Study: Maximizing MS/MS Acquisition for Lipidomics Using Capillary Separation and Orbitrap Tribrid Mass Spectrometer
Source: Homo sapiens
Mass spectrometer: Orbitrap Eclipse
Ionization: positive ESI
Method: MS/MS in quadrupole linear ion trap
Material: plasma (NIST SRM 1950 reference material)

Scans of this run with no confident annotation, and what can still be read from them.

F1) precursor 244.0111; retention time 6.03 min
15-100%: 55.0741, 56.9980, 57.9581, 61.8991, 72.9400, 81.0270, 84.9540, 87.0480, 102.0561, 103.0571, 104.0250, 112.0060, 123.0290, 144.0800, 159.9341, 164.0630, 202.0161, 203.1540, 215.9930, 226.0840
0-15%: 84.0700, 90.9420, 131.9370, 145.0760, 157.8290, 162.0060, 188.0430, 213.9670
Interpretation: No confident match or formula.

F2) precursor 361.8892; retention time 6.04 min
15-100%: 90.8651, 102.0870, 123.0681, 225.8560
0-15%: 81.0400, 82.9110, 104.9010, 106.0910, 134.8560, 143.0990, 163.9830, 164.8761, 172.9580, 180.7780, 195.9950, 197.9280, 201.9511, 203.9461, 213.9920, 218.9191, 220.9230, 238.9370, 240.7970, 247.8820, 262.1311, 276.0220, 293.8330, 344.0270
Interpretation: Likely inorganic or metal-containing ion. This scan alone may not settle the call. Estimated probability 0.75.

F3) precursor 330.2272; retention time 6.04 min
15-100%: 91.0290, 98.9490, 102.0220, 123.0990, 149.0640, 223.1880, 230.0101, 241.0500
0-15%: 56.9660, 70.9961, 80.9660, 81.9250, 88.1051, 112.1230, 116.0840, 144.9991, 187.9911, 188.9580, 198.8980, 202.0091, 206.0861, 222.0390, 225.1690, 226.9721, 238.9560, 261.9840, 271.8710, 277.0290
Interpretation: Tentative composition C17H32NO5+. Some main peaks are unassigned, so the spectrum may be mixed.

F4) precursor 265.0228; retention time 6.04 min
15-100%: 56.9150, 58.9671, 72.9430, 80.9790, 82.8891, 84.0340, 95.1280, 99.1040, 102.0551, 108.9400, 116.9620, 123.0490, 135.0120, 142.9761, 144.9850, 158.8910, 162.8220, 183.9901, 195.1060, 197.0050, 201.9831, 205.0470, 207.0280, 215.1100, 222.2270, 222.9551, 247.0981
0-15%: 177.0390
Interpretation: No annotation.

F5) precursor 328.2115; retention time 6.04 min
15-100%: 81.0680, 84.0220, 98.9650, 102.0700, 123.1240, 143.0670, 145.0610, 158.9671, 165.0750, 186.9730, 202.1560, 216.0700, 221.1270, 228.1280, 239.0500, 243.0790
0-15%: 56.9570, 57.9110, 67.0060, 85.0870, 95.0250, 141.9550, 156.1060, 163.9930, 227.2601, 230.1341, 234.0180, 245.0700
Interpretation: Tentative composition C17H30NO5+. This scan alone may not settle the call. Some main peaks are unassigned, so the spectrum may be mixed.

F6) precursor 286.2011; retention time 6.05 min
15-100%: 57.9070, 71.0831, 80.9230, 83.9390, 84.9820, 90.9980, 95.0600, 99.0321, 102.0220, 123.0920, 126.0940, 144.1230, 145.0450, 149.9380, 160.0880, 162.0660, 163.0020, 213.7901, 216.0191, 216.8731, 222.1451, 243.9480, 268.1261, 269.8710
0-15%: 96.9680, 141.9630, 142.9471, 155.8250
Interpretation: Tentative composition C15H28NO4+. This scan alone may not settle the call. Some main peaks are unassigned, so the spectrum may be mixed.

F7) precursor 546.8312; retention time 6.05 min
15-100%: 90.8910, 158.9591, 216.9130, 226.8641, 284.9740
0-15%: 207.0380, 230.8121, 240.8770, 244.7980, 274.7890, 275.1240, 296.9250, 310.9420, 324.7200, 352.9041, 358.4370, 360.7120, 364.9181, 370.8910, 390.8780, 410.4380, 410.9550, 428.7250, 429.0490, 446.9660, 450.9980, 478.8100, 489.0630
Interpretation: Likely inorganic or metal-containing ion. Estimated probability 0.65.

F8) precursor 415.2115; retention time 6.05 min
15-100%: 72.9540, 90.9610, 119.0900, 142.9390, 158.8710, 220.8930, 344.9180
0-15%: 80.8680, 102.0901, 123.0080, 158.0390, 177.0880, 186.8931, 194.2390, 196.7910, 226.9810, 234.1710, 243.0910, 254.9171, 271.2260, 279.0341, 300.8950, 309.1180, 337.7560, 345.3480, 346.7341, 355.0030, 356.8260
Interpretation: Tentative composition C24H31O6+. Some main peaks are unassigned, so the spectrum may be mixed.

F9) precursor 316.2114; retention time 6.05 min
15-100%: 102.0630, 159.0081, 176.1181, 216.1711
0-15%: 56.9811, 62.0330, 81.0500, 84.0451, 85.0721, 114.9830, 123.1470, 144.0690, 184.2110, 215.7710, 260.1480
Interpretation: Tentative composition C16H30NO5+. This scan alone may not settle the call. Estimated probability 0.83.

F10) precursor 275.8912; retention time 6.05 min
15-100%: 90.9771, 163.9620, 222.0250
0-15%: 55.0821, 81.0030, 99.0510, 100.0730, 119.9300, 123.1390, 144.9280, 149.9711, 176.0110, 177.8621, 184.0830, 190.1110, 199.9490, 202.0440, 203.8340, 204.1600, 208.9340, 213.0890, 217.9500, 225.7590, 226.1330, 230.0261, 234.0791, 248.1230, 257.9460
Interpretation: Likely inorganic or metal-containing ion. This scan alone may not settle the call. Estimated probability 0.78.

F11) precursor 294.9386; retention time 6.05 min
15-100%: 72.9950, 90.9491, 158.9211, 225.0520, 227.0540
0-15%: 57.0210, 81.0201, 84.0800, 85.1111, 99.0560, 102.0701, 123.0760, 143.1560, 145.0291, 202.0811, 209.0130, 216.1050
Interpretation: Likely salt cluster ion: C4O4F6Na3+. This scan alone may not settle the call. Estimated probability 0.87.

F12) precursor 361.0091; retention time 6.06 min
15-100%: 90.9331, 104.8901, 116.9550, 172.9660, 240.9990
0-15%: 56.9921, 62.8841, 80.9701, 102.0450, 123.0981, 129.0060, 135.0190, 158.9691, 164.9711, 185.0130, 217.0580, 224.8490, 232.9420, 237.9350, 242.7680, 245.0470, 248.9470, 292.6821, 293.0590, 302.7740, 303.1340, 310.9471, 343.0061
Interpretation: Likely inorganic or metal-containing ion. This scan alone may not settle the call. Estimated probability 0.78.

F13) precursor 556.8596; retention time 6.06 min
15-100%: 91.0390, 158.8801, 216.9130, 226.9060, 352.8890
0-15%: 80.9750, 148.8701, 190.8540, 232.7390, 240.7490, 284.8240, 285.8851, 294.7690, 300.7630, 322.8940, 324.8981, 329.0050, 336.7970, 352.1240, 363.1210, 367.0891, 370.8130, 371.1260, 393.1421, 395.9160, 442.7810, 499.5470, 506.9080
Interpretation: Likely inorganic or metal-containing ion. Estimated probability 0.65.

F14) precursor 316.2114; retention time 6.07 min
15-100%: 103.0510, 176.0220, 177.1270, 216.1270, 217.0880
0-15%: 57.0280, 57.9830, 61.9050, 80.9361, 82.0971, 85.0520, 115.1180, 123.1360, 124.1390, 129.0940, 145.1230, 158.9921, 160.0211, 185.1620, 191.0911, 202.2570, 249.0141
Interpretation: Tentative composition C16H30NO5+. This scan alone may not settle the call. Some main peaks are unassigned, so the spectrum may be mixed.

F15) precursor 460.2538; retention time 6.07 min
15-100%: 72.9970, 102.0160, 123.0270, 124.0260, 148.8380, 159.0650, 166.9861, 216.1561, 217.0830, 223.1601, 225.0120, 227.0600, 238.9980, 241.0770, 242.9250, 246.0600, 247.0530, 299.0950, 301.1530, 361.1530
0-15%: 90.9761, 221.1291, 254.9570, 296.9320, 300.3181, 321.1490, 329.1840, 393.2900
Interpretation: Tentative composition C22H38NO9+. This scan alone may not settle the call. Some main peaks are unassigned, so the spectrum may be mixed.
